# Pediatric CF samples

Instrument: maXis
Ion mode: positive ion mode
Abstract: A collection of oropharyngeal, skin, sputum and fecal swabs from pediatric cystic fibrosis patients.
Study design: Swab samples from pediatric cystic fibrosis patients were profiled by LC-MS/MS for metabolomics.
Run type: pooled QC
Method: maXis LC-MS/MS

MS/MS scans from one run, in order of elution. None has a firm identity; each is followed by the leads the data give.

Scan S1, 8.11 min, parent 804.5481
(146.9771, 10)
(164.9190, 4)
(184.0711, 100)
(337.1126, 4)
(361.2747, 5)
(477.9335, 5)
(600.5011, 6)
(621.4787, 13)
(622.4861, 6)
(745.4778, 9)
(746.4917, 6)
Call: Tentative composition C44H80NNaO8P+. Likely class: Glycerophospholipids. This ion alone may not settle the call. Confidence 0.84.
Peak assignments: m/z 745.4778 C41H71NaO8P+ (loss of C3H9N)

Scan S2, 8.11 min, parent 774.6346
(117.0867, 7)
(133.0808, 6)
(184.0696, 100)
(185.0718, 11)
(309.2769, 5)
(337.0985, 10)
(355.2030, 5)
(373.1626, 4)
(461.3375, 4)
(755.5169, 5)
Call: Ion formula C44H89NO7P+; adduct and structure open.

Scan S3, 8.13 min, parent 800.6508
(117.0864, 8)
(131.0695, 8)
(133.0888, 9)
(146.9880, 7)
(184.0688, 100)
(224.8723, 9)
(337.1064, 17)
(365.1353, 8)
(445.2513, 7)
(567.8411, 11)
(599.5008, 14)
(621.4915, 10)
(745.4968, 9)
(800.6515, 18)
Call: Tentative composition C46H91NO7P+.

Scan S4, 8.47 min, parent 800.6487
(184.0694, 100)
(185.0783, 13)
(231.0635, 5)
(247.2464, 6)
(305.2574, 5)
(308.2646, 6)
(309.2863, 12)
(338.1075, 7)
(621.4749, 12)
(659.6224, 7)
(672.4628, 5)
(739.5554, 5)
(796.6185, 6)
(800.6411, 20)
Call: Tentative composition C46H91NO7P+.

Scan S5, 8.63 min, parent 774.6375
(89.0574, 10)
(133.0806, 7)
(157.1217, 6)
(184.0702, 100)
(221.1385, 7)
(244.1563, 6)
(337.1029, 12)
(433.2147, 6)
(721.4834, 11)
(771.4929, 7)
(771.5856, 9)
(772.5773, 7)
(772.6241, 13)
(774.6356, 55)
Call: Tentative composition C44H89NO7P+. A better scan would help confirm this.

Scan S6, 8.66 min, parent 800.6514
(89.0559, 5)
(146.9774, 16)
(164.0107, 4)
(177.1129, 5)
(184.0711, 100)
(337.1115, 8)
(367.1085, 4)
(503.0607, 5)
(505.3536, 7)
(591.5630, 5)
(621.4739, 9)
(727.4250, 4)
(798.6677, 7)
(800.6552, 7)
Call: Tentative composition C46H91NO7P+.

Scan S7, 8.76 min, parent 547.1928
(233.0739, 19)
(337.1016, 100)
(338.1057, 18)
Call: Formula candidates: C23H35N2O11S+ (score 0.14, explains 76%). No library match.

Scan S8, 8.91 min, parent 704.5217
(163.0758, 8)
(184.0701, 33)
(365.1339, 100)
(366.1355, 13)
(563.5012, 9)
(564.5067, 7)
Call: Tentative composition C38H75NO8P+. Confidence 0.88.
Peak assignments: m/z 163.0758 C10H11O2+; m/z 365.1339 C15H26O8P+; m/z 563.5012 C36H67O4+

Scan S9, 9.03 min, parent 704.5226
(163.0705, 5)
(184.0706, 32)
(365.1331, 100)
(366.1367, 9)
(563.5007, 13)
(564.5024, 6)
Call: Tentative composition C38H75NO8P+. A better scan would help confirm this.

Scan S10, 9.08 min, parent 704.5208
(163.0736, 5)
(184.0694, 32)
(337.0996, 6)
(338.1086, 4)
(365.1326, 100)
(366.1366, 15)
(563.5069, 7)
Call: Tentative composition C38H75NO8P+.

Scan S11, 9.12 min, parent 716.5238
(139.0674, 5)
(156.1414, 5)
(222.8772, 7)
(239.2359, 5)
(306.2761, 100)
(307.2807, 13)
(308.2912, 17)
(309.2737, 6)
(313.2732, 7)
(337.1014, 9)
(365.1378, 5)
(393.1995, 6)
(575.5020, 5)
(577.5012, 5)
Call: Ion formula C39H75NO8P+; adduct and structure open. A better scan would help confirm this. Some main peaks are unassigned, so the spectrum may be mixed.

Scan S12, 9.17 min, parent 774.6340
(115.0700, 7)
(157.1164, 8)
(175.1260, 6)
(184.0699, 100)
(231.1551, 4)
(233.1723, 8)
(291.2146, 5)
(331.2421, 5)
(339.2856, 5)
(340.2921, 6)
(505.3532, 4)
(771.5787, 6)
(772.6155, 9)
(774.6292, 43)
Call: Tentative composition C44H89NO7P+.

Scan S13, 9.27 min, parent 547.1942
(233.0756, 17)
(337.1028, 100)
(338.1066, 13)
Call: Formula candidates: C23H35N2O11S+ (score 0.28, explains 81%). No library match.

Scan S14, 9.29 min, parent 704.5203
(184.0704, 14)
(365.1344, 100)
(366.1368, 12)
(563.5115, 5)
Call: Tentative composition C38H75NO8P+. Likely class: Glycerophospholipids. Confidence 0.88.
Peak assignments: m/z 365.1344 C15H26O8P+

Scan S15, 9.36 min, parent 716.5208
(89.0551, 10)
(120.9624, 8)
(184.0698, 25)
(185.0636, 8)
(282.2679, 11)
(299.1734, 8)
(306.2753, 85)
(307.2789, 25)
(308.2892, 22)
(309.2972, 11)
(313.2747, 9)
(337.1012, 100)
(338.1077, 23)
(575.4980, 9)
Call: Ion formula C39H75NO8P+; adduct and structure open. A better scan would help confirm this.

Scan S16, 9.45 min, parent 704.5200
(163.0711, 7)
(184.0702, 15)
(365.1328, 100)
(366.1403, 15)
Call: Tentative composition C38H75NO8P+.

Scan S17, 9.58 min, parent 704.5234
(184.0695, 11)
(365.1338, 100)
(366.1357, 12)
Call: Tentative composition C38H75NO8P+. Confidence 0.88.
Peak assignments: m/z 365.1338 C15H26O8P+

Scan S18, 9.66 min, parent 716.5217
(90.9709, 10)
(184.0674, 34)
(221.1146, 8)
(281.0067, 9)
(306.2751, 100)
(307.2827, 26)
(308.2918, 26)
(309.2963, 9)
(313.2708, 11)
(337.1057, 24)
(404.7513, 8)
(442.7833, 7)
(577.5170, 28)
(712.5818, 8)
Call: Ion formula C39H75NO8P+; adduct and structure open. Some main peaks are unassigned, so the spectrum may be mixed.

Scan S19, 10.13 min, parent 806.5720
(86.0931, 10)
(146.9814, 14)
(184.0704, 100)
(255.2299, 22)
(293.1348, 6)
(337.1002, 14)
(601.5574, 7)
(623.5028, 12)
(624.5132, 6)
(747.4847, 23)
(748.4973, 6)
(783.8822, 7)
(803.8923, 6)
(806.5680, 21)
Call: Tentative composition C46H81NO8P+. A better scan would help confirm this.

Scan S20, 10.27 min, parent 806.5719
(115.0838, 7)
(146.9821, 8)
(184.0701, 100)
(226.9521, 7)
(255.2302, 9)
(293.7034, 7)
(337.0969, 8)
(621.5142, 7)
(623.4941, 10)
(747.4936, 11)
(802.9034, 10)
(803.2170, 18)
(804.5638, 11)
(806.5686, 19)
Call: Tentative composition C46H81NO8P+. A better scan would help confirm this.

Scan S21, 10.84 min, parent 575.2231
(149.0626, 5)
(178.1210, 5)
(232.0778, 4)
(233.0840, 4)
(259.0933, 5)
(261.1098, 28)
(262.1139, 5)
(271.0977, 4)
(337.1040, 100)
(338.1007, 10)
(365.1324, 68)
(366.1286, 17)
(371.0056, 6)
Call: Ion C31H36NaO9+, likely [M+Na]+ of C31H36O9; structure open. A better scan would help confirm this. Confidence 0.74.
Peak assignments: m/z 259.0933 C13H16NaO4+; m/z 261.1098 C13H18NaO4+

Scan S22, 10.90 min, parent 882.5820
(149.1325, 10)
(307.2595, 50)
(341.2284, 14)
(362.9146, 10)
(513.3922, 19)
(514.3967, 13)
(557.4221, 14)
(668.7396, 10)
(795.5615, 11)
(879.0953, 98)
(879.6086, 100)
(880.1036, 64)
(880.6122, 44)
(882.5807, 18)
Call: By mass alone: 149.1325 C11H17+. No confident formula. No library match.

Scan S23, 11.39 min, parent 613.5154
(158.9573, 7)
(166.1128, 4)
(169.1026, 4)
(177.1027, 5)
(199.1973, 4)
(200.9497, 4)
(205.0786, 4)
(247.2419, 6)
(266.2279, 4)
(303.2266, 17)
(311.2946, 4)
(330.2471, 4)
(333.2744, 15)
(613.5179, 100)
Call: Tentative composition C38H70NaO4+. A better scan would help confirm this.

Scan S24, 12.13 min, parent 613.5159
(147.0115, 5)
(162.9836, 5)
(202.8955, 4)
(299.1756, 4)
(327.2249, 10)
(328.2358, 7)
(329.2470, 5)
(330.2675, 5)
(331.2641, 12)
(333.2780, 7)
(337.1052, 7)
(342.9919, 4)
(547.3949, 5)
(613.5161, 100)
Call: Tentative composition C38H70NaO4+. A better scan would help confirm this.

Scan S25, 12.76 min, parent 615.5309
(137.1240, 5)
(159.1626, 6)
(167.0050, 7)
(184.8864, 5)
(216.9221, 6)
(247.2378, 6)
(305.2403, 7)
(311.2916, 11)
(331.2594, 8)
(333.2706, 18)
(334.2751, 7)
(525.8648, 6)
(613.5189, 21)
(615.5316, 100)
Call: Tentative composition C38H72NaO4+. A better scan would help confirm this.

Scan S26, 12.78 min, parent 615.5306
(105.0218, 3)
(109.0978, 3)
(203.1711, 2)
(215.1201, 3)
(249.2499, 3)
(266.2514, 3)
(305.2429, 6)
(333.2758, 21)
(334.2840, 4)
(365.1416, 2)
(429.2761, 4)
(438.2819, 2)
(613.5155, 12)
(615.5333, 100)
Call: Tentative composition C38H72NaO4+.

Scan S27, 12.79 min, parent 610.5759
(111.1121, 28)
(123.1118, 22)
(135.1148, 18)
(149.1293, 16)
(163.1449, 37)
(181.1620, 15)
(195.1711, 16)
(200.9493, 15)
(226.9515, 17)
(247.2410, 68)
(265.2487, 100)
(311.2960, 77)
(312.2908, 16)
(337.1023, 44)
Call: Tentative composition C38H76NO4+. Some main peaks are unassigned, so the spectrum may be mixed.

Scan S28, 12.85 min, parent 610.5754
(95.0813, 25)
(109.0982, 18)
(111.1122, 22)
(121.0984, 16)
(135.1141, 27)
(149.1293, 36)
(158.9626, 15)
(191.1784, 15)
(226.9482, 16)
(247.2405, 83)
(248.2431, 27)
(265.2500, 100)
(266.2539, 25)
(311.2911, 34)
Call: Ion formula C38H76NO4+; adduct and structure open. Some main peaks are unassigned, so the spectrum may be mixed.

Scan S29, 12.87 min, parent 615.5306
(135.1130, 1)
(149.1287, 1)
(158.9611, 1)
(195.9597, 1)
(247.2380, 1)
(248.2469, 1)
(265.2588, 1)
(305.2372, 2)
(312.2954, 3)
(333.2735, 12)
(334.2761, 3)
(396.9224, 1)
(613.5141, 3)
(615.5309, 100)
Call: Tentative composition C38H72NaO4+.
